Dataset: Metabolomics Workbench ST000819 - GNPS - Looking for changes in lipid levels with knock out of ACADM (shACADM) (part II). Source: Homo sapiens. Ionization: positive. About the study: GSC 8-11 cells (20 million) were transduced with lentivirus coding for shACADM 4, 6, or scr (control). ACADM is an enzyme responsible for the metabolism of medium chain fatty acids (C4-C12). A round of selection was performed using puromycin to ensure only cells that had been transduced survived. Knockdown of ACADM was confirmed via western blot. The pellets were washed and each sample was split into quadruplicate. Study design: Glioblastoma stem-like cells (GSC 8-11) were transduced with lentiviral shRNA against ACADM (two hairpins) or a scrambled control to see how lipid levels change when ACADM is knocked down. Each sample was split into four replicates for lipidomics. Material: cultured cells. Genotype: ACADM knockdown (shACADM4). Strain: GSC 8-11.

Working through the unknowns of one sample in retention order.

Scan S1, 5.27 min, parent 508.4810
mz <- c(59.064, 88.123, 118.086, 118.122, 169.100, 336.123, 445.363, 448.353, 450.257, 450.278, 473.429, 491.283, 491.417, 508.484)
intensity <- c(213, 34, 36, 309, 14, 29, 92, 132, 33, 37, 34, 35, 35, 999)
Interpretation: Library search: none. Formula: undetermined. By mass alone: 118.122 C6H16NO+, 118.086 C5H12NO2+.

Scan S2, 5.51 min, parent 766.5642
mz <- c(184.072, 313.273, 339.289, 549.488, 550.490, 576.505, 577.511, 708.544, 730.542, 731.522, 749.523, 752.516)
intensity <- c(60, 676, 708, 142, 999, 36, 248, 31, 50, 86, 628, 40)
label <- c("C5H15NO4P+", "C19H37O3+", "C21H39O3+", "C35H65O4+", NA, NA, NA, NA, "C40H77NO8P+ (loss of 2 H2O)", "C40H76O9P+ (loss of H2O + NH3)", NA, NA)
Interpretation: Likely formula C40H77O10P ([M+NH4]+, ion C40H81NO10P+).

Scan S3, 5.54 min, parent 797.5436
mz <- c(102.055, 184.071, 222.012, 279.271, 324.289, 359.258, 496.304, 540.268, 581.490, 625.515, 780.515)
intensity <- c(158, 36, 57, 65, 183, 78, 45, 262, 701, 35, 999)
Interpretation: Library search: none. Formula: undetermined. Neutral losses: NH3 to 780.515. By mass alone: 102.055 C4H8NO2+.
